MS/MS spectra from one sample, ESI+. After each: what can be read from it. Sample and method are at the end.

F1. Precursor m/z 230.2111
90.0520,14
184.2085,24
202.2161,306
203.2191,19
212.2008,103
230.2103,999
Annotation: Losses from the precursor: H2O to 212.2008, CO to 202.2161. Likely formula C13H27NO2 ([M+H]+, ion C13H28NO2+). A better scan would help confirm this. RT 222 s.

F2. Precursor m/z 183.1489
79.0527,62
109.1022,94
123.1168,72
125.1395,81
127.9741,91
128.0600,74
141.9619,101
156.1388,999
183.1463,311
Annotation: Losses from the precursor: HCN to 156.1388. Likely formula C10H18N2O ([M+H]+, ion C10H19N2O+). A better scan would help confirm this. RT 223 s.

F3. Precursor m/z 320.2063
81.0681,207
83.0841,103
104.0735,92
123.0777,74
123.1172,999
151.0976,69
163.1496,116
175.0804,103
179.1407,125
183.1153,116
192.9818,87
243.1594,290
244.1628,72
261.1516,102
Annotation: Ion formula probably C15H30NO6+. A better scan would help confirm this. RT 206 s.

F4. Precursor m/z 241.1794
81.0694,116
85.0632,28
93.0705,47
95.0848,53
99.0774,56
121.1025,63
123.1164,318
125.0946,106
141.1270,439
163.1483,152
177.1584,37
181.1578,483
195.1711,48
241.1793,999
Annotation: Losses from the precursor: C2H4O2 to 181.1578. Likely formula C14H24O3 ([M+H]+, ion C14H25O3+). RT 207 s.
Ranked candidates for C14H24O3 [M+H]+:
  CCCCCCCCC(=O)CC1CCC(=O)O1 (in silico), p=19%
  none of these, p=81%

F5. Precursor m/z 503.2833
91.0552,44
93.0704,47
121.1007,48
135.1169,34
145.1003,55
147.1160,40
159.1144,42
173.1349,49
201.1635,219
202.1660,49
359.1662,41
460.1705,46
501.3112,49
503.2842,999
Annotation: Fragments with one fitting formula: 145.1003 C11H13+, 121.1007 C9H13+, 93.0704 C7H9+. No confident formula. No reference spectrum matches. RT 220 s.

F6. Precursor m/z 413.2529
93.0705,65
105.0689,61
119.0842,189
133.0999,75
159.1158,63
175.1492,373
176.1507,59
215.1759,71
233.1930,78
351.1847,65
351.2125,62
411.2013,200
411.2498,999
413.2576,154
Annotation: Ion formula probably C22H37O7+. A better scan would help confirm this. Much of the strong signal is not assigned to this ion. RT 217 s.

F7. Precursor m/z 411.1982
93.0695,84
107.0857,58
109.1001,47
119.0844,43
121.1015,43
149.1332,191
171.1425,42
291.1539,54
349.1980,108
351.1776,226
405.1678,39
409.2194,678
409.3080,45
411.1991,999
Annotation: Losses from the precursor: C2H4O2 to 351.1776. Likely formula C19H32O8 ([M+Na]+, ion C19H32NaO8+). RT 211 s.

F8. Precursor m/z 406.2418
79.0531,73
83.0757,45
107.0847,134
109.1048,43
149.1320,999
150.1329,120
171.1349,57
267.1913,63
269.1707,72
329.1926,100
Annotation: Ion formula probably C19H36NO8+. A better scan would help confirm this. RT 214 s.

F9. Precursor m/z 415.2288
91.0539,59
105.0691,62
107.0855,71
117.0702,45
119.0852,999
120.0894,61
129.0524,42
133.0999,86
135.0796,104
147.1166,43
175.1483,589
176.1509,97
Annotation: Fragments with one fitting formula: 119.0852 C9H11+, 107.0855 C8H11+, 105.0691 C8H9+. No confident formula. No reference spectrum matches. RT 221 s.

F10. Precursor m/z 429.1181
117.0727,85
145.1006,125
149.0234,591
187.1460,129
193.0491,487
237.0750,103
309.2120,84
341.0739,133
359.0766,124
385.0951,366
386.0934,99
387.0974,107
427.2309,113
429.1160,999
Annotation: Ion formula probably C22H21O9+. RT 223 s.

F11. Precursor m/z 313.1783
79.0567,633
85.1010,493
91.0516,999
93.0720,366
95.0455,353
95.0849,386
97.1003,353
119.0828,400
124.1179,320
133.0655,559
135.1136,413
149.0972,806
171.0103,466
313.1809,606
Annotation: Ion formula probably C20H25O3+. A better scan would help confirm this. Much of the strong signal is not assigned to this ion. RT 212 s.

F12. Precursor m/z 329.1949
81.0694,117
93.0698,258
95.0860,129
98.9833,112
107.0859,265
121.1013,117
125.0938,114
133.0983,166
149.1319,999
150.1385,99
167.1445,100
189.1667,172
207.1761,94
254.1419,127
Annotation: Losses from the precursor: C6H12O6 to 149.1319. Likely formula C17H28O6 ([M+H]+, ion C17H29O6+). Likely class: Carboxylic acids and derivatives. RT 210 s.

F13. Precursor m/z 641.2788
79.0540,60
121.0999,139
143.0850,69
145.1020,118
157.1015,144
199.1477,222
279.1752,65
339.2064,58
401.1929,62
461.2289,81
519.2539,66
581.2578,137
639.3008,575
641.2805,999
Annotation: Losses from the precursor: C2H4O2 to 581.2578. Fragments with one fitting formula: 157.1015 C12H13+, 143.0850 C11H11+, 79.0540 C6H7+. No confident formula. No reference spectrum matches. RT 210 s.

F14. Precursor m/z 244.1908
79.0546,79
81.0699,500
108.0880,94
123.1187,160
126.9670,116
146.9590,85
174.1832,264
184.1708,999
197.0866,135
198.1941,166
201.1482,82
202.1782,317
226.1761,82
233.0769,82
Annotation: Composition C13H26NO3+; not identified further. RT 218 s.

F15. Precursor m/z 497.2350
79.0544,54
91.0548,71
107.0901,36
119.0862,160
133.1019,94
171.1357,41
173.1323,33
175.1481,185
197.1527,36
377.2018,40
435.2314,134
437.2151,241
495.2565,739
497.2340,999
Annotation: Losses from the precursor: C2H4O2 to 437.2151. Ion formula probably C23H38NaO10+. RT 217 s.

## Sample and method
Organism: Homo sapiens
MS platform: maXis
Treatment: diet with fewer than 10 types of plants
Method: maXis QTOF LC-MS
Study: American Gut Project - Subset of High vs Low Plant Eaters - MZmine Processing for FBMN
